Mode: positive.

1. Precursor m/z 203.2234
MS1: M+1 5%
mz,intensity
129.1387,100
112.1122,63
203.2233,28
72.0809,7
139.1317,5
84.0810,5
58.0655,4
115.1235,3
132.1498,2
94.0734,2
Likely formula C10H26N4 ([M+H]+, ion C10H27N4+). Estimated probability 0.99. Elutes at 6.9 min. Energy setting: 30.
Annotated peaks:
  203.2233 precursor
  129.1387 C7H17N2+
  84.0810 C5H10N+
  72.0809 C4H10N+
  58.0655 C3H8N+
Chance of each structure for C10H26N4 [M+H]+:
  Spermine, NCCCNCCCCNCCCN 0.30
  other 0.70

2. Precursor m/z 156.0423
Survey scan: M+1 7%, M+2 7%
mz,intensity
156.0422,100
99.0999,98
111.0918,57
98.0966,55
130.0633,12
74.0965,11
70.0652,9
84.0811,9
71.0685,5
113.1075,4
No confident formula. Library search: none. Elutes at 6.9 min. Energy setting: 30.

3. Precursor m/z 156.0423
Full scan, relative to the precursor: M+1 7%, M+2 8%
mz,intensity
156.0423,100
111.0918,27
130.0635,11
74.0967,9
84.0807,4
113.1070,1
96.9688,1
No confident formula. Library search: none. Elutes at 6.8 min. Energy setting: 30.

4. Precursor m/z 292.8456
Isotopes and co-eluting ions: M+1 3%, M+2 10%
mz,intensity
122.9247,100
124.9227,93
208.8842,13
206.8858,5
Reads as inorganic or metal-containing ion. Estimated probability 0.80. Elutes at 6.8 min. Energy setting: 30.

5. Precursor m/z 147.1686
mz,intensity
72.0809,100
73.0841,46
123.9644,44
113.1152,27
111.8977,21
The ion is C7H20N3+. What was isolated is the M+1 isotope of that ion. Elutes at 7.0 min. Energy setting: 30.

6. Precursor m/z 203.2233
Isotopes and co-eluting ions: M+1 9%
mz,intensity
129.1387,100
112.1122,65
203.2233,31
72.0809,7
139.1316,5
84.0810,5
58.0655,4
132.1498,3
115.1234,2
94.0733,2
Likely formula C10H26N4 ([M+H]+, ion C10H27N4+). Estimated probability 0.99. Elutes at 6.9 min. Energy setting: 30.
Annotated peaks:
  203.2233 precursor
  129.1387 C7H17N2+
  84.0810 C5H10N+
  72.0809 C4H10N+
  58.0655 C3H8N+
Chance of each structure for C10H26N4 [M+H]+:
  Spermine, NCCCNCCCCNCCCN 0.30
  other 0.70

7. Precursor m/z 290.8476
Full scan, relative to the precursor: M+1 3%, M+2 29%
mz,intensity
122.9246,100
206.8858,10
Reads as inorganic or metal-containing ion. This scan alone may not settle the call. Estimated probability 0.78. Elutes at 6.9 min. Energy setting: 30.

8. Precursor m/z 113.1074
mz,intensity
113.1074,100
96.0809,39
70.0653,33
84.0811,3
Likely formula C6H12N2 ([M+H]+, ion C6H13N2+). Estimated probability 0.71. Elutes at 6.8 min. Energy setting: 30.
Annotated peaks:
  113.1074 precursor
  96.0809 C6H10N+
  84.0811 C5H10N+
  70.0653 C4H8N+

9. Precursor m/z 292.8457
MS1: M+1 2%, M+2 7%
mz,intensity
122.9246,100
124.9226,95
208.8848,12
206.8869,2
Reads as inorganic or metal-containing ion. Estimated probability 0.80. Elutes at 6.9 min. Energy setting: 30.

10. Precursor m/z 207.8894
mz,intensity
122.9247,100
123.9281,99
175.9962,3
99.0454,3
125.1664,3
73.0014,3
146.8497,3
Reads as inorganic or metal-containing ion. This scan alone may not settle the call. Estimated probability 0.78. Elutes at 6.8 min. Energy setting: 30.

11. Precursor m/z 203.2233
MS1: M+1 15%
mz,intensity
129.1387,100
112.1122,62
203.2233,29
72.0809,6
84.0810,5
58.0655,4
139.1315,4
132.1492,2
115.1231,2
Likely formula C10H26N4 ([M+H]+, ion C10H27N4+). Likely class: Organonitrogen compounds. Estimated probability 0.99. Elutes at 6.8 min. Energy setting: 30.
Annotated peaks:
  203.2233 precursor
  129.1387 C7H17N2+
  84.0810 C5H10N+
  72.0809 C4H10N+
  58.0655 C3H8N+
Chance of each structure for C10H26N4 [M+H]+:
  Spermine, NCCCNCCCCNCCCN 0.30
  other 0.70

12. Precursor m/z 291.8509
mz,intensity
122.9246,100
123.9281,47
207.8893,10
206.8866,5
Reads as inorganic or metal-containing ion. Estimated probability 0.80. Elutes at 6.8 min. Energy setting: 30.

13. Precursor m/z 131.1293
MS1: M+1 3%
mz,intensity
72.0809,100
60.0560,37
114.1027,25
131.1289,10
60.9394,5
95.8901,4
[M+H]+ of C5H14N4; probably Agmatine, N=C(N)NCCCCN or a near isomer. Estimated probability 0.87. Elutes at 7.0 min. Energy setting: 30.
Annotated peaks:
  131.1289 precursor
  114.1027 C5H12N3+
  72.0809 C4H10N+
Chance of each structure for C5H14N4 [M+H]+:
  Agmatine, N=C(N)NCCCCN 0.47
  other 0.53

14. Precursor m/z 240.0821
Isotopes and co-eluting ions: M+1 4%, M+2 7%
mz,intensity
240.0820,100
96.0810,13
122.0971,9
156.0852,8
[M+K]+ of C10H19NOS, probably 9-methanesulfinylnonanenitrile, C[S+]([O-])CCCCCCCCC#N. Likely class: Sulfoxides. Another ion of the same compound would help confirm this. Estimated probability 0.88. Elutes at 6.9 min. Energy setting: 30.
Annotated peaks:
  240.0820 precursor
  156.0852 C8H14NS+
  122.0971 C8H12N+
  96.0810 C6H10N+

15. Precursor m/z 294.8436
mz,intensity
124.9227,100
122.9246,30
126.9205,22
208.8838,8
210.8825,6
Reads as inorganic or metal-containing ion. Estimated probability 0.80. Elutes at 6.8 min. Energy setting: 30.

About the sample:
Organism or sample type: Arabidopsis thaliana
MS platform: Thermo Q Exactive HF hybrid Orbitrap
Sample: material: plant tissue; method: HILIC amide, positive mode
Study: Arabidopsis Nit1 knockout metabolomics
Repository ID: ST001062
